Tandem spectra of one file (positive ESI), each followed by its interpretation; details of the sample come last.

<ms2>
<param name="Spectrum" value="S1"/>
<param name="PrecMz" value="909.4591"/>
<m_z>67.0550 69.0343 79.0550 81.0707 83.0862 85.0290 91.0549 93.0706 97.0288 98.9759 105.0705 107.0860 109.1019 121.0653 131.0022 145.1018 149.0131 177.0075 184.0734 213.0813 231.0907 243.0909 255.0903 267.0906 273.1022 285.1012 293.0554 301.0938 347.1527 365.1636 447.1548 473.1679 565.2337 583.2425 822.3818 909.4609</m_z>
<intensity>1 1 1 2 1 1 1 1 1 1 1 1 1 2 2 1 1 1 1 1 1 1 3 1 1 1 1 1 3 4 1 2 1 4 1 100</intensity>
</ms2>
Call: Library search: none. Formula: undetermined. Low-mass fragments fit 145.1018 C11H13+, 121.0653 C8H9O+, 107.0860 C8H11+, 105.0705 C8H9+, 97.0288 C5H5O2+, 85.0290 C4H5O2+. Collision energy 27.5.

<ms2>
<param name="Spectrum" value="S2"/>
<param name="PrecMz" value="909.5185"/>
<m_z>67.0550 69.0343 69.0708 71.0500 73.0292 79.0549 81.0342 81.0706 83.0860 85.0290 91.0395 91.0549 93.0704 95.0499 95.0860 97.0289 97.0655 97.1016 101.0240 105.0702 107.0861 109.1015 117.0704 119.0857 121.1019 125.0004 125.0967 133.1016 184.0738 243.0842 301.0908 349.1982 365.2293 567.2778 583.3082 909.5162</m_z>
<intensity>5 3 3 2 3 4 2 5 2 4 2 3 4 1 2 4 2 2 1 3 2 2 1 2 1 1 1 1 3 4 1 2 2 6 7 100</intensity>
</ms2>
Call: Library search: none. Formula: undetermined. Low-mass fragments fit 133.1016 C10H13+, 125.0967 C8H13O+, 119.0857 C9H11+, 117.0704 C9H9+, 109.1015 C8H13+, 107.0861 C8H11+, 105.0702 C8H9+, 97.1016 C7H13+, 97.0289 C5H5O2+, 95.0860 C7H11+, 93.0704 C7H9+, 91.0395 C3H7O3+, 85.0290 C4H5O2+, 83.0860 C6H11+. Collision energy 27.5.

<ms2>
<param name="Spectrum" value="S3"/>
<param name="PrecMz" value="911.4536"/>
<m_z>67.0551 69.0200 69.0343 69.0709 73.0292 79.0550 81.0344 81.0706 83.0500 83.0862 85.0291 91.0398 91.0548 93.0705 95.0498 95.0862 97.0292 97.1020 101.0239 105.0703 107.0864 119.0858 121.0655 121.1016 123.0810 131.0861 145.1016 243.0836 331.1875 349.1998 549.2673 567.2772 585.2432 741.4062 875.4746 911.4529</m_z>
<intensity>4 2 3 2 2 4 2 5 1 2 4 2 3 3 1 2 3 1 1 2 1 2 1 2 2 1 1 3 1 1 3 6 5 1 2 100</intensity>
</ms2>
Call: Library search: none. Formula: undetermined. Low-mass fragments fit 145.1016 C11H13+, 131.0861 C10H11+, 123.0810 C8H11O+, 121.1016 C9H13+, 121.0655 C8H9O+, 119.0858 C9H11+, 105.0703 C8H9+, 101.0239 C4H5O3+, 93.0705 C7H9+, 91.0548 C7H7+. Collision energy 27.5.

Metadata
Organism listed for the study: Persicaria chinensis
Acquired on: Q Exactive
Data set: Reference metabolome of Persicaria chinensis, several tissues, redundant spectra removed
